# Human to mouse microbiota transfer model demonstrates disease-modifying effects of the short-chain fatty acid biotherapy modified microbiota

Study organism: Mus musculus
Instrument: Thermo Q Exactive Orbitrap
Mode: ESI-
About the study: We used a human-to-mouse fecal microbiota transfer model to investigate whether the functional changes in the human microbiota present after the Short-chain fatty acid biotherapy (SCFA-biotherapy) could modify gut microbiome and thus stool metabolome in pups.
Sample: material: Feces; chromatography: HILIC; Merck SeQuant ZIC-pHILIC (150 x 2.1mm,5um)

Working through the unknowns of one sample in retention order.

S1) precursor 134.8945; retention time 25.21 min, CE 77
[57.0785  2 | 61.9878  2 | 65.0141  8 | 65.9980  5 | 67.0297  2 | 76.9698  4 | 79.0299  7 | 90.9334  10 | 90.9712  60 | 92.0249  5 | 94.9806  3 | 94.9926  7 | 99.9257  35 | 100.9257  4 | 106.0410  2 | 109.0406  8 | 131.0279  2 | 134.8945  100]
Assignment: Reads as inorganic or metal-containing ion. The spectrum may be mixed.

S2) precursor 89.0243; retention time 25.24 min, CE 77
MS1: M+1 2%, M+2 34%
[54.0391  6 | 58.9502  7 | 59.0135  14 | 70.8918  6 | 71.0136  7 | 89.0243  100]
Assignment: Ion C3H5O3-, likely [M-H]- of C3H6O3; structure open.
Possible structures for C3H6O3 [M-H]- (probability): cyclopropane-1,1,2-triol, OC1CC1(O)O: 0.28; 3-hydroxypropionic acid, O=C(O)CCO: 0.10; 2-(hydroxymethyl)oxiran-2-ol, OCC1(O)CO1: 0.09; Dihydroxyacetone, O=C(CO)CO: 0.07; something else: 0.46
Fragment ions: 89.0243 C3H5O3- precursor; 71.0136 C3H3O2- loss of H2O; 59.0135 C2H3O2- loss of CH2O

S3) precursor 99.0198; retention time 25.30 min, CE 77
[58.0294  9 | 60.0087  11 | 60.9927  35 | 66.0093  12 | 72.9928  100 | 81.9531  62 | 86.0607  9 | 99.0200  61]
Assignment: No formula scored well. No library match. The spectrum may be mixed.

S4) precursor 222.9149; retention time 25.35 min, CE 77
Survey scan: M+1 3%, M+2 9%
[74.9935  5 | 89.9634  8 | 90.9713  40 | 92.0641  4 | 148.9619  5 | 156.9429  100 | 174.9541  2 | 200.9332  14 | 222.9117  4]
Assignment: Reads as inorganic or metal-containing ion.

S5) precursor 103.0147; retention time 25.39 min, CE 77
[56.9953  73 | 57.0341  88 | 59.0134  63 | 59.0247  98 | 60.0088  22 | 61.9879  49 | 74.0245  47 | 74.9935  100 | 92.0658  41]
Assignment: The ion is C2H3N2O3-. Some main peaks are unassigned, so the spectrum may be mixed. The spectrum may be mixed.

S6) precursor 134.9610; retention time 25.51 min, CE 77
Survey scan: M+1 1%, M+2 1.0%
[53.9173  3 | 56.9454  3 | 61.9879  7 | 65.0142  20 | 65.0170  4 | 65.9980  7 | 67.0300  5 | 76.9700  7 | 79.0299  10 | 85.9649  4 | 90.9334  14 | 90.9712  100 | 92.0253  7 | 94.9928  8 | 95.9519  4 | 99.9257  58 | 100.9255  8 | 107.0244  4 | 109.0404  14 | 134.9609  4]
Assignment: Losses from the precursor: CO2 to 90.9712. No formula scored well. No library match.

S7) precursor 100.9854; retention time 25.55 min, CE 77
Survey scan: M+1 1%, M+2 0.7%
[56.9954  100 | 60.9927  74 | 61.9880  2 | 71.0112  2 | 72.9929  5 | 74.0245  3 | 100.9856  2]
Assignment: Losses from the precursor: CO2 to 56.9954. No formula scored well. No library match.

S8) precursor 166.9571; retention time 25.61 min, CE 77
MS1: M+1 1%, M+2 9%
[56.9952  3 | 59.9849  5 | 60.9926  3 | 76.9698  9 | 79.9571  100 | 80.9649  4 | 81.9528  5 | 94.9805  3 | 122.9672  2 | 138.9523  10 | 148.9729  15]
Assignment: Reads as inorganic or metal-containing ion.

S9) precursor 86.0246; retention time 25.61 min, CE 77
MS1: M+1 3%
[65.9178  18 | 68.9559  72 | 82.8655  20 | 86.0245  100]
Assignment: Ion formula probably C3H4NO2-.

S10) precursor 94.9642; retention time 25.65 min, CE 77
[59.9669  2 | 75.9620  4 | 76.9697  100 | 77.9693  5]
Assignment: Reads as inorganic or metal-containing ion. The spectrum may be mixed.

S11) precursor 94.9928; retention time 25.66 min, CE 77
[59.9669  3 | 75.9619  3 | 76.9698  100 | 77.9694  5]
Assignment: Reads as inorganic or metal-containing ion. The spectrum may be mixed.

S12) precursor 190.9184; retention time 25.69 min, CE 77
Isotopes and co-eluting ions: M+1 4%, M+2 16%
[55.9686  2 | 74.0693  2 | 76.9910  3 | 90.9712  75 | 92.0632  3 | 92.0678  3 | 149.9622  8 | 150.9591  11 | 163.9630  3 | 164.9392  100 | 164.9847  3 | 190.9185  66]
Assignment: Reads as inorganic or metal-containing ion.

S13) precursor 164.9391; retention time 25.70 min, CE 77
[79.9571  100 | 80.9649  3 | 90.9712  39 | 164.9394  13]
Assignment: Reads as inorganic or metal-containing ion.

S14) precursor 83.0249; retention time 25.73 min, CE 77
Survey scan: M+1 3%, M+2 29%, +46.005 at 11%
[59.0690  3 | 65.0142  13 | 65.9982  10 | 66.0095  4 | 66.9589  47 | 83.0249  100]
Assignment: Losses from the precursor: NH3 to 65.9982, H2O to 65.0142. No formula scored well. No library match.

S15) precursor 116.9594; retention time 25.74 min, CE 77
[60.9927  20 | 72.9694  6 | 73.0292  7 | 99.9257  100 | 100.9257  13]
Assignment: Reads as inorganic or metal-containing ion. The spectrum may be mixed.

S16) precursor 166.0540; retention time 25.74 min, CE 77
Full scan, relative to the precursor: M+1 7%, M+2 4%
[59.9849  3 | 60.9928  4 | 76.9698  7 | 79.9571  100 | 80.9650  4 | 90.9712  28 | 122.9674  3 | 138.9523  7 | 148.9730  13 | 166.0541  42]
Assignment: Ion C5H12NO3S-, likely [M-H]- of C5H13NO3S; structure open.
Possible structures for C5H13NO3S [M-H]- (probability): 2-(propylamino)ethanesulfonic acid, CCCNCCS(=O)(=O)O: 0.11; 2-(propan-2-ylamino)ethanesulfonic acid, CC(C)NCCS(=O)(=O)O: 0.04; something else: 0.85
Fragment ions: 166.0541 C5H12NO3S- precursor; 76.9698 CHO2S- loss of C4H11NO

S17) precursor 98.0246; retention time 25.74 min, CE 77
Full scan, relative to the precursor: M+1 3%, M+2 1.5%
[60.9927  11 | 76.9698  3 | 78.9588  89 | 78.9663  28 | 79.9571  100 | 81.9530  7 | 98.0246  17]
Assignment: Ion formula probably C4H4NO2-.

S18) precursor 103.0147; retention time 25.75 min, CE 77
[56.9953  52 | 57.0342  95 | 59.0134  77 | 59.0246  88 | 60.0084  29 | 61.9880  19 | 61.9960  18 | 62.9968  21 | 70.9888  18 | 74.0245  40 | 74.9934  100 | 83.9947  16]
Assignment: The ion is C2H3N2O3-. Some main peaks are unassigned, so the spectrum may be mixed. The spectrum may be mixed.

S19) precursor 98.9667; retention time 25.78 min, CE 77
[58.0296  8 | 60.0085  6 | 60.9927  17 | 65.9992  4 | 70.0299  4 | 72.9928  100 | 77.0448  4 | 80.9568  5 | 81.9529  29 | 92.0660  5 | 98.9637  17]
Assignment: No formula scored well. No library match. The spectrum may be mixed.

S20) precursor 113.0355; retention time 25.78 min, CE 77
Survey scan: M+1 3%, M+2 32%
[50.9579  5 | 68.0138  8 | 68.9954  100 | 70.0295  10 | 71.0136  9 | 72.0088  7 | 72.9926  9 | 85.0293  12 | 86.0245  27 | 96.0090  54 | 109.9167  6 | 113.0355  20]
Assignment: Ion C4H5N2O2-, likely [M-H]- of C4H6N2O2; structure open.

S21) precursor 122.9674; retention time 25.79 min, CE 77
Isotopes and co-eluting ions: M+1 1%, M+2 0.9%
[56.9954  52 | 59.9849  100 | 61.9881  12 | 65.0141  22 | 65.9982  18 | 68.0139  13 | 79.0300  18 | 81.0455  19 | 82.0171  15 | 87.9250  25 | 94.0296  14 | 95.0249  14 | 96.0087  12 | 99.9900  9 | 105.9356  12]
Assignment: No formula scored well. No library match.

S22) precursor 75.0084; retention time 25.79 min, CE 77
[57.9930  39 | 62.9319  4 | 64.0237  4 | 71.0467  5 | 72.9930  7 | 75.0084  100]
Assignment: Ion formula probably C2H3O3-. The spectrum may be mixed.
